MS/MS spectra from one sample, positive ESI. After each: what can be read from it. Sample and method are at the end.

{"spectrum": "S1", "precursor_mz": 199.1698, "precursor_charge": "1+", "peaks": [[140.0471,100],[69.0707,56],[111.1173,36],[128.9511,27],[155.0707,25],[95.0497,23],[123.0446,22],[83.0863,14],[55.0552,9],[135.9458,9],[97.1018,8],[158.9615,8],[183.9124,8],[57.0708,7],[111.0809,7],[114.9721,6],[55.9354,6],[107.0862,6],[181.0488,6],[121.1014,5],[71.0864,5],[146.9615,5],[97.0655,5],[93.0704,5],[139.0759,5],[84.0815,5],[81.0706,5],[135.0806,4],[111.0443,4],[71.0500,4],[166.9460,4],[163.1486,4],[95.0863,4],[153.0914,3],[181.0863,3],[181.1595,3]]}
Tentative composition C12H23O2+. Much of the strong signal is not assigned to this ion. Retention time: 421 s.

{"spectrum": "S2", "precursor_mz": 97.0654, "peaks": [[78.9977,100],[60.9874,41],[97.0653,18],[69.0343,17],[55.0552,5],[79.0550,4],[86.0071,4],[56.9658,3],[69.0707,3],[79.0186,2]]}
Composition C6H9O+; not identified further. This scan alone may not settle the call. Retention time: 422 s.

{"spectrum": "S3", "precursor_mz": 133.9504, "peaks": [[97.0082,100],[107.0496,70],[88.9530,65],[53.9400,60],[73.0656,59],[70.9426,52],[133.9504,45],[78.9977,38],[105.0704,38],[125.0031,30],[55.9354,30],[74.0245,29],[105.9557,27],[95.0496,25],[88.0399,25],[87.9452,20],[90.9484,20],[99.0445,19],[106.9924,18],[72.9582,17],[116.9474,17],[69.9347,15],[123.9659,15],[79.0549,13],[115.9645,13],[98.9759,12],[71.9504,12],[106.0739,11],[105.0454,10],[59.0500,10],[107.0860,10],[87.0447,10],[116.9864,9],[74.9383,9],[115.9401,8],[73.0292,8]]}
Neutral losses: CO to 105.9557, CH2O2 to 87.9452, CH2O2 + H2O to 69.9347. Retention time: 422 s.

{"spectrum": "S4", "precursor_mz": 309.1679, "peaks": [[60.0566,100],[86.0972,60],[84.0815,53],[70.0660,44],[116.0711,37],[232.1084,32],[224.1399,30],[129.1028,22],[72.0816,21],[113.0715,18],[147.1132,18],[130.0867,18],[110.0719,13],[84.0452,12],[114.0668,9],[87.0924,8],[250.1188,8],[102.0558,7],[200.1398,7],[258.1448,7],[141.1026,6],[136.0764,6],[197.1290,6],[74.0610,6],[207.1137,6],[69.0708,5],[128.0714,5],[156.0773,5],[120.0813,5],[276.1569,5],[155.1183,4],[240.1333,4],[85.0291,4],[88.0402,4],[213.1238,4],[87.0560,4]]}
Fragments with one fitting formula: 147.1132 C6H15N2O2+, 128.0714 C6H10NO2+, 116.0711 C5H10NO2+, 113.0715 C5H9N2O+, 102.0558 C4H8NO2+, 87.0924 C4H11N2+, 86.0972 C5H12N+, 84.0815 C5H10N+, 84.0452 C4H6NO+, 74.0610 C3H8NO+, 72.0816 C4H10N+, 70.0660 C4H8N+, 69.0708 C5H9+. Formula candidates: C13H21N6O3+ (score 0.17, explains 100%). Retention time: 428 s.

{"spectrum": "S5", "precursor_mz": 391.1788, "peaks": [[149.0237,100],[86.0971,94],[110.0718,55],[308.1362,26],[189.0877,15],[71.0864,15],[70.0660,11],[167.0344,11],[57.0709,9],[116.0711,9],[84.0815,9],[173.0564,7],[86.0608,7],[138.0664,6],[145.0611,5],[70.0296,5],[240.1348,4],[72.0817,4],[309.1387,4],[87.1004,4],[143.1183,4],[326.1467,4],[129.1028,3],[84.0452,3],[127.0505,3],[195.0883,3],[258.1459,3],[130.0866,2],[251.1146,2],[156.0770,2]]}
Fragments with one fitting formula: 173.0564 C6H9N2O4+, 145.0611 C5H9N2O3+, 138.0664 C6H8N3O+, 116.0711 C5H10NO2+, 86.0971 C5H12N+, 86.0608 C4H8NO+, 84.0815 C5H10N+, 71.0864 C5H11+, 70.0660 C4H8N+, 57.0709 C4H9+. Retention time: 433 s.

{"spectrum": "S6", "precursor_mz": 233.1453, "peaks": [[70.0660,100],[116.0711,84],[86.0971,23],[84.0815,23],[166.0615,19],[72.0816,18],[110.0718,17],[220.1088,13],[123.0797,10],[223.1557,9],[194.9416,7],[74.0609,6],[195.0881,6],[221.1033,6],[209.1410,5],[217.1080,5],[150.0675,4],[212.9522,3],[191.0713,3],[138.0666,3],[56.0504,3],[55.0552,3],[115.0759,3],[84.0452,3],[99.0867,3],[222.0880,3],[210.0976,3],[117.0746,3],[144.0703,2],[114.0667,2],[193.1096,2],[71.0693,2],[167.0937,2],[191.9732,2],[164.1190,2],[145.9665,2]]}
Fragments with one fitting formula: 86.0971 C5H12N+, 84.0815 C5H10N+, 74.0609 C3H8NO+, 72.0816 C4H10N+, 70.0660 C4H8N+. Retention time: 437 s.

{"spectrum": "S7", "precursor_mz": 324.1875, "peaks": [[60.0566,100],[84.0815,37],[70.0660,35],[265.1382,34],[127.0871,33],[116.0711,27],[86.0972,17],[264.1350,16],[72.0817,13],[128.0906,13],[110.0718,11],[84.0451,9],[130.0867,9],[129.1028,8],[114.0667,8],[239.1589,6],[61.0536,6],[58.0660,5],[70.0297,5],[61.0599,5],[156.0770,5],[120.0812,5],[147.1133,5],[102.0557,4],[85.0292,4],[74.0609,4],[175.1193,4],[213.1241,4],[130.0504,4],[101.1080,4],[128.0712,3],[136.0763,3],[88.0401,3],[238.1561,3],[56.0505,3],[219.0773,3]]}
Fragments with one fitting formula: 116.0711 C5H10NO2+, 86.0972 C5H12N+, 84.0815 C5H10N+, 84.0451 C4H6NO+, 72.0817 C4H10N+, 70.0660 C4H8N+, 70.0297 C3H4NO+, 58.0660 C3H8N+. Retention time: 438 s.

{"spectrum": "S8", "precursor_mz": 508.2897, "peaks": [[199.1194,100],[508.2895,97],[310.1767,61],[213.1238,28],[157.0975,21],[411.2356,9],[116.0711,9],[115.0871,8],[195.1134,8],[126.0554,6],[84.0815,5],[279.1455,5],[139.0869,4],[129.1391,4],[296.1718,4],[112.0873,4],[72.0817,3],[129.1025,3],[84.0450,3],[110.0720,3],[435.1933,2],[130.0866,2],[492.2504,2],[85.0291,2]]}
Fragments with one fitting formula: 116.0711 C5H10NO2+, 115.0871 C5H11N2O+, 84.0815 C5H10N+. Retention time: 440 s.

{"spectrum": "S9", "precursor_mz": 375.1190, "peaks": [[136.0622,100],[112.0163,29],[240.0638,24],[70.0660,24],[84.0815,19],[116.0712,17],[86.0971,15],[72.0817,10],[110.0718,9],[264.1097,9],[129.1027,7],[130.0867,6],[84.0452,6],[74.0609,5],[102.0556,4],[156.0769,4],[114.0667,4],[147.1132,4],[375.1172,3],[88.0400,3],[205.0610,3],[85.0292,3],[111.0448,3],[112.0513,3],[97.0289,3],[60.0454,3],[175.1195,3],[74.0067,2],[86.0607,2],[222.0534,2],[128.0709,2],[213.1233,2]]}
Fragments with one fitting formula: 116.0712 C5H10NO2+, 86.0971 C5H12N+, 84.0815 C5H10N+, 84.0452 C4H6NO+, 72.0817 C4H10N+, 70.0660 C4H8N+. Retention time: 440 s.

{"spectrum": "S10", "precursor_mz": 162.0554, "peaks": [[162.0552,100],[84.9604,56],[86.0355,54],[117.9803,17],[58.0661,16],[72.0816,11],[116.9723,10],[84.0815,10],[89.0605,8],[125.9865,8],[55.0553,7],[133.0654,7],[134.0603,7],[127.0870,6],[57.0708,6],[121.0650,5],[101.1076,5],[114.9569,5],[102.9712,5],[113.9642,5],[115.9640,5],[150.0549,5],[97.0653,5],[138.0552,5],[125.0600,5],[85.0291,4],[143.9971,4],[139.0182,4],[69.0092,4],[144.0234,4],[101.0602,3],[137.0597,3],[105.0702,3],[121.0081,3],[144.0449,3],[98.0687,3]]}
Tentative composition C9H8NO2+. This spectrum alone may not be enough to confirm it. Retention time: 441 s.

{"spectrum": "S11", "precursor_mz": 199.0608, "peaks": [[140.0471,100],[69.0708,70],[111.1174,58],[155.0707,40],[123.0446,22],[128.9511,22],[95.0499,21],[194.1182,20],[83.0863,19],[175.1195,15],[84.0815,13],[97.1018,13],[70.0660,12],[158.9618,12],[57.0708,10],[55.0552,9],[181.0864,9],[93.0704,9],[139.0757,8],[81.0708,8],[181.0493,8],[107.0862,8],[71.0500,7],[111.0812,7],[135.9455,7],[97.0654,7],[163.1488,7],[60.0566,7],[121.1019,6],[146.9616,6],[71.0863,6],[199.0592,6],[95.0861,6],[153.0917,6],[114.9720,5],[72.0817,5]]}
Neutral losses: CO2 to 155.0707. Fragments with one fitting formula: 111.0812 C7H11O+, 97.0654 C6H9O+, 95.0861 C7H11+, 95.0499 C6H7O+, 93.0704 C7H9+, 81.0708 C6H9+, 71.0500 C4H7O+, 69.0708 C5H9+, 57.0708 C4H9+, 55.0552 C4H7+. Retention time: 442 s.

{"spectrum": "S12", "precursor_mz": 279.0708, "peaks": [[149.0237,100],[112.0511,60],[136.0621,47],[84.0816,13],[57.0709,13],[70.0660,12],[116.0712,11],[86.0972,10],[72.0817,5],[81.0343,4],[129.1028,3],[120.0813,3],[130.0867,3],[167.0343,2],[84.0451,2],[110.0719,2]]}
Fragments with one fitting formula: 116.0712 C5H10NO2+, 70.0660 C4H8N+, 57.0709 C4H9+. Retention time: 442 s.

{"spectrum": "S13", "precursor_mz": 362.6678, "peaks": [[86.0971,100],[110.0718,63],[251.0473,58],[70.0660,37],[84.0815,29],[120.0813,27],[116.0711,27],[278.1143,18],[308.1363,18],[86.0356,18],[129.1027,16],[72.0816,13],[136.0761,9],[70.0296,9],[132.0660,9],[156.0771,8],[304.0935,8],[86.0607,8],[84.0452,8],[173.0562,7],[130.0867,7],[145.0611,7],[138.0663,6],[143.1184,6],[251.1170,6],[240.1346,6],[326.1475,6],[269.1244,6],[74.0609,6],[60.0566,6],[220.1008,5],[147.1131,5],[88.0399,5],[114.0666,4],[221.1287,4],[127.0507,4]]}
Fragments with one fitting formula: 156.0771 C6H10N3O2+, 147.1131 C6H15N2O2+, 145.0611 C5H9N2O3+, 138.0663 C6H8N3O+, 132.0660 C5H10NO3+, 120.0813 C8H10N+, 116.0711 C5H10NO2+, 86.0971 C5H12N+, 86.0607 C4H8NO+, 84.0815 C5H10N+, 84.0452 C4H6NO+, 74.0609 C3H8NO+, 72.0816 C4H10N+, 70.0660 C4H8N+, 70.0296 C3H4NO+. Retention time: 443 s.

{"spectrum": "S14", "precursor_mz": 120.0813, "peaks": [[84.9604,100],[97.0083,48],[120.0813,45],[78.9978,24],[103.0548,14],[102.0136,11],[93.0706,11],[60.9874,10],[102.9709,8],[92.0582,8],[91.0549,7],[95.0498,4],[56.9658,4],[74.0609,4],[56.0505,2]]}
Composition C8H10N+; not identified further. Much of the strong signal is not assigned to this ion. Retention time: 447 s.

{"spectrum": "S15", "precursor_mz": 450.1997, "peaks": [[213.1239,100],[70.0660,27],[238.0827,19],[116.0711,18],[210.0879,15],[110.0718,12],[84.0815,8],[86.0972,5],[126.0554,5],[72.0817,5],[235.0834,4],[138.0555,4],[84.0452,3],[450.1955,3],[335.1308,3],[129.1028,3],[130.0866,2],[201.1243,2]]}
Fragments with one fitting formula: 116.0711 C5H10NO2+, 86.0972 C5H12N+, 84.0815 C5H10N+, 70.0660 C4H8N+. Retention time: 449 s.

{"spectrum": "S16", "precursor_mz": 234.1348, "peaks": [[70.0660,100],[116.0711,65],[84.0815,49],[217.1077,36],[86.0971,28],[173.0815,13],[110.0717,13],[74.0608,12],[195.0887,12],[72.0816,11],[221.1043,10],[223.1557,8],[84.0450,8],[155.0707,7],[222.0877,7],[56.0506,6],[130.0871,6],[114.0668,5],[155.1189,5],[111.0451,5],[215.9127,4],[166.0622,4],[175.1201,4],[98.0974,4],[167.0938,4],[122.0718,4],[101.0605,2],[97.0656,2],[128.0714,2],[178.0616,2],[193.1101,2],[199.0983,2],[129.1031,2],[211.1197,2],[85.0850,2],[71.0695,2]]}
Tentative composition C10H20NO5+. Confidence 0.70. Retention time: 450 s.
Peaks:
  56.0506: C3H6N+
  70.0660: C4H8N+
  72.0816: C4H10N+
  74.0608: C3H8NO+
  84.0450: C4H6NO+
  84.0815: C5H10N+
  86.0971: C5H12N+
  111.0451: C6H7O2+
  116.0711: C5H10NO2+
  130.0871: C6H12NO2+
  155.0707: C8H11O3+ (loss of C2H9NO2)
  173.0815: C8H13O4+ (loss of C2H7NO)
  217.1077: C10H17O5+ (loss of NH3)

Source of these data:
Organism: Mus musculus
MS platform: Q-Exactive
Study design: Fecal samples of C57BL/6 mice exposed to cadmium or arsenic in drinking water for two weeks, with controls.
Strain: C57BL/6
Time: 2 weeks exposure
Method: nanoLC Q-Exactive positive DDA
Material: feces
Medium: drinking water
Study: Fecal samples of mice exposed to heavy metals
